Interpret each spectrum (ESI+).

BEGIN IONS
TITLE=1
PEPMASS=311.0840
311.0808 100 C12H15N4O4S+ precursor
156.0769 57 C6H10N3O2+
108.0447 47 C6H6NO+
156.0114 37 C6H6NO2S+
125.0963 23 C8H13O+
107.0859 19 C8H11+
275.2003 19
92.0500 16 C6H6N+
81.0705 16 C6H9+
69.0342 15 C4H5O+
END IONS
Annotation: [M+H]+ of C12H14N4O4S; a weak lead is Sulfadimethoxine, COc1cc(NS(=O)(=O)c2ccc(N)cc2)nc(OC)n1 or something close to it. Estimated probability 0.66. RT 238 s.
Structure candidates for C12H14N4O4S [M+H]+, most likely first: Sulfadimethoxine, COc1cc(NS(=O)(=O)c2ccc(N)cc2)nc(OC)n1, p=45%; Sulfadoxine, COc1ncnc(NS(=O)(=O)c2ccc(N)cc2)c1OC, p=9%; none of these, p=46%

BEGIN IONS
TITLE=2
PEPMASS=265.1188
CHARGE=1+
247.1327 100
99.0445 100 C5H7O2+
93.0704 71 C7H9+
205.1225 63
109.0652 62 C7H9O+
135.0807 62 C9H11O+
81.0704 61 C6H9+
105.0703 59 C8H9+
95.0496 57 C6H7O+
107.0859 57 C8H11+
END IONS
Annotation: Composition C13H17N2O4+; not identified further. A better scan would help confirm this. Estimated probability 0.98. RT 238 s.

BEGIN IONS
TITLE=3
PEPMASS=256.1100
72.0814 100 C4H10N+
81.0703 31 C6H9+
70.0993 26
95.0860 20 C7H11+
57.0706 18 C4H9+
123.1168 18 C9H15+
67.0548 17 C5H7+
170.0894 17
55.0550 16 C4H7+
107.0860 15 C8H11+
END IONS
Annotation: Ion formula probably C13H19ClNO2+. The call may need more than this one scan. Estimated probability 0.63. RT 238 s.
Structure candidates for C13H18ClNO2 [M+H]+, most likely first: Radafaxine, CC1NC(C)(C)COC1(O)c1cccc(Cl)c1, p=14%; hydroxybupropion, CC(NC(C)(C)CO)C(=O)c1cccc(Cl)c1, p=3%; none of these, p=83%

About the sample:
Source given for the study: chemicals
MS platform: Q Exactive Plus
Study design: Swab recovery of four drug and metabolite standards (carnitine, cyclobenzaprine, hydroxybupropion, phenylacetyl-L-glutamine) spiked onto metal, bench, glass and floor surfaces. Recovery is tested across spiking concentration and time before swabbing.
Run details: dose: 0.0005 uM; setting: Metal surface; material: cyclobenzaprine; time: 45 min
Data set: Swabbing Project Massive Documents data
Repository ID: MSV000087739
